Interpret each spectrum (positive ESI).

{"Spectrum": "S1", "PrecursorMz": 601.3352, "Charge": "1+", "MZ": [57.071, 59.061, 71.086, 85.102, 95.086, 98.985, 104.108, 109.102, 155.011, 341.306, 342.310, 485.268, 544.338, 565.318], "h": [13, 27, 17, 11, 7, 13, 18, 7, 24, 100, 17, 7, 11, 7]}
Likely the lipid LPI 18:0 (C27H53O12P, [M+H]+). tR 4.1 min.

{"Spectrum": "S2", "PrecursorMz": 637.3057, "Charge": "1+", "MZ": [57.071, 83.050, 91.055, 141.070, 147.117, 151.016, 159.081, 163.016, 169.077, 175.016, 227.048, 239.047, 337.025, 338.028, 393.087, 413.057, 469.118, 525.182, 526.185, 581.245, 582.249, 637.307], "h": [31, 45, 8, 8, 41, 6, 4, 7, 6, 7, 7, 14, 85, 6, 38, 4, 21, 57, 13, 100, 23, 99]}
Losses from the precursor: C4H8 to 581.245. Fragments: 581.245 C29H43O8P2+, 525.182 C25H35O8P2+, 147.117 C11H15+, 83.050 C5H7O+. Tentative composition C33H51O8P2+. tR 4.1 min.

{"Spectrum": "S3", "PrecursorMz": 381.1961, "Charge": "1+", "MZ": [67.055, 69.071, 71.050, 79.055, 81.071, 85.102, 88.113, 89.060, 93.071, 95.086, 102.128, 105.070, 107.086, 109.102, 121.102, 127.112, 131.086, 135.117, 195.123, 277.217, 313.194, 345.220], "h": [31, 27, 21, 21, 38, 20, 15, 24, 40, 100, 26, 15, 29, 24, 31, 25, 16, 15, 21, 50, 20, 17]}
Losses from the precursor: HCl to 345.220. By mass alone: 95.086 C7H11+, 93.071 C7H9+, 81.071 C6H9+. No confident formula. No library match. tR 4.1 min.

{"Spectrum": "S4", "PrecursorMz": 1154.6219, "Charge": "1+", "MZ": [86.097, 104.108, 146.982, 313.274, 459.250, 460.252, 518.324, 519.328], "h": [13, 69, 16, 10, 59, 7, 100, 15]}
By mass alone: 104.108 C5H14NO+, 86.097 C5H12N+. Commonly read as 104.108 (choline), though other structures fit. No confident formula. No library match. tR 4.2 min.

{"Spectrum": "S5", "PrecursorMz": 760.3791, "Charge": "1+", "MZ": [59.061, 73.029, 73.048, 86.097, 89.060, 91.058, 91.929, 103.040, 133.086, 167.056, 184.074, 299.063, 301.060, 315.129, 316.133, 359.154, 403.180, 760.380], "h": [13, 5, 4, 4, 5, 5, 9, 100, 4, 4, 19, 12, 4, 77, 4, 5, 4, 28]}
By mass alone: 103.040 C4H7O3+, 59.061 C2H7N2+. No confident formula. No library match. tR 4.1 min.

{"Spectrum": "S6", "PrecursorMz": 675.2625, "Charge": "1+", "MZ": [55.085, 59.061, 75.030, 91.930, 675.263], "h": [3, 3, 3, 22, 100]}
Tentative composition C33H50KO8P2+. Another ion of the same compound would help confirm this. tR 4.1 min.

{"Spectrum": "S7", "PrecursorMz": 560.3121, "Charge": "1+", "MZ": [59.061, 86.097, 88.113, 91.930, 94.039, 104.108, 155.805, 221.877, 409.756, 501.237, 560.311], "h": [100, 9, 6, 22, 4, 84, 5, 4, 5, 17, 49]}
Ion formula C26H52KNO7P+; adduct and structure open. This scan alone may not settle the call. tR 4.1 min.

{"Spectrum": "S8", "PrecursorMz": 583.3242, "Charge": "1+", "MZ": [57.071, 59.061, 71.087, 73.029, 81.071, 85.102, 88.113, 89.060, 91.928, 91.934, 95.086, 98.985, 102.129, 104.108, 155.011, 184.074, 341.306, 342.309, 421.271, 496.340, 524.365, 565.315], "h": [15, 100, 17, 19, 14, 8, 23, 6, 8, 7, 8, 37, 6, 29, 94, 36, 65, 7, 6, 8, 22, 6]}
By mass alone: 104.108 C5H14NO+, 88.113 C5H14N+, 59.061 C2H7N2+. Commonly read as 104.108 (choline), though other structures fit. No confident formula. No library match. tR 4.1 min.

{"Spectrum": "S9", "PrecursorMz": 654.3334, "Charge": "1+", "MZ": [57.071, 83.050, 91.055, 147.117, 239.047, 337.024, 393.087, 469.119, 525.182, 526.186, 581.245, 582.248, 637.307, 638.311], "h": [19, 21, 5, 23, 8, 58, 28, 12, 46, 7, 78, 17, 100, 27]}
Losses from the precursor: NH3 to 637.307. Ion C33H54NO8P2+, likely [M+NH4]+ of C33H50O8P2; structure open. tR 4.1 min.
Chance of each structure for C33H50O8P2 [M+NH4]+: CC(C)(C)c1ccc(OP2(=O)OCC3(CO2)COP(=O)(Oc2ccc(C(C)(C)C)cc2C(C)(C)C)OC3)c(C(C)(C)C)c1 0.51; something else 0.49

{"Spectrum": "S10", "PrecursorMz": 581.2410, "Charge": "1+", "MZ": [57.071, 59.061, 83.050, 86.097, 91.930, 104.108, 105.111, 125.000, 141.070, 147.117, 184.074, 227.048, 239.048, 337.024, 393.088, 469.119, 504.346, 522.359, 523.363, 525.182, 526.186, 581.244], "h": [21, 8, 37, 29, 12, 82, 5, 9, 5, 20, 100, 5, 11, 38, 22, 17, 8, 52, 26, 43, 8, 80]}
Losses from the precursor: C4H8 to 525.182. By mass alone: 104.108 C5H14NO+, 86.097 C5H12N+, 57.071 C4H9+. Commonly read as 104.108 (choline), though other structures fit. No confident formula. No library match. tR 4.1 min.

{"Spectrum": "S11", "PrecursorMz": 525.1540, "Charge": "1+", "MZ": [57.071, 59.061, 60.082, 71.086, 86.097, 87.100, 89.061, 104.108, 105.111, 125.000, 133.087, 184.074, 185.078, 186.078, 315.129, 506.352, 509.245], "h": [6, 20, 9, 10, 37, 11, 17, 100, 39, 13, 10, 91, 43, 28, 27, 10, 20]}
By mass alone: 104.108 C5H14NO+, 86.097 C5H12N+, 59.061 C2H7N2+. Commonly read as 104.108 (choline), though other structures fit. No confident formula. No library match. tR 4.2 min.

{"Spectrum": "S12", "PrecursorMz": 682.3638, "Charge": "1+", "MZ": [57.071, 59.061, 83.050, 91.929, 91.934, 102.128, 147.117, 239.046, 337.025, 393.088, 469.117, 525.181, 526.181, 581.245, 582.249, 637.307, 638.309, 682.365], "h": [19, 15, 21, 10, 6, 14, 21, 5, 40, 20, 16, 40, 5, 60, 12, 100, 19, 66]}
Losses from the precursor: C2H7N to 637.307. By mass alone: 102.128 C6H16N+, 59.061 C2H7N2+, 57.071 C4H9+. No confident formula. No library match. tR 4.1 min.

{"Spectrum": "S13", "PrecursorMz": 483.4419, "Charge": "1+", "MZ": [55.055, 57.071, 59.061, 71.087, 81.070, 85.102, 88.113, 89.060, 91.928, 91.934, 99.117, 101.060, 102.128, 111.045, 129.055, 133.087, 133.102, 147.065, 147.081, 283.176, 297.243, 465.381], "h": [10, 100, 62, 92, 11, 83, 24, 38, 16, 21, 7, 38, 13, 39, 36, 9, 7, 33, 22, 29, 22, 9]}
Ion C30H59O4+, likely [M+H]+ of C30H58O4; structure open. Class: Fatty Acyls. tR 4.1 min.
Chance of each structure for C30H58O4 [M+H]+: bis(10-methylundecyl) hexanedioate, CC(C)CCCCCCCCCOC(=O)CCCCC(=O)OCCCCCCCCCC(C)C 0.07; didodecyl hexanedioate, CCCCCCCCCCCCOC(=O)CCCCC(=O)OCCCCCCCCCCCC 0.04; something else 0.89

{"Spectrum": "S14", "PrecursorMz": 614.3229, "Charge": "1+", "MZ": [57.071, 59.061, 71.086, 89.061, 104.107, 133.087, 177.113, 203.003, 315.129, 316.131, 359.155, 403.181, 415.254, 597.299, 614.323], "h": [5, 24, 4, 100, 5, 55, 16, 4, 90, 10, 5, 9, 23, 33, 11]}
Losses from the precursor: NH3 to 597.299. By mass alone: 89.061 C4H9O2+, 59.061 C2H7N2+. Commonly read as 89.061 (polyethylene glycol unit), though other structures fit. No confident formula. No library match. tR 4.1 min.

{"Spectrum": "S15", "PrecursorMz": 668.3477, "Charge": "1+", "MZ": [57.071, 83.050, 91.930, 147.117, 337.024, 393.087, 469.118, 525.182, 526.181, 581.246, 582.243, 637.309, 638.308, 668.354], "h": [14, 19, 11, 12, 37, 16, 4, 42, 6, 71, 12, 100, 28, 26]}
Losses from the precursor: CH5N to 637.309. By mass alone: 57.071 C4H9+. No confident formula. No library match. tR 4.1 min.

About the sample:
Species: Homo sapiens
Acquired on: Q-Exactive
Preparation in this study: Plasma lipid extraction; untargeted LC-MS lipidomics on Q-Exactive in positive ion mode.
Clinical group: early-stage lung cancer
Method: positive mode LC-MS, Q-Exactive
Material: plasma
Data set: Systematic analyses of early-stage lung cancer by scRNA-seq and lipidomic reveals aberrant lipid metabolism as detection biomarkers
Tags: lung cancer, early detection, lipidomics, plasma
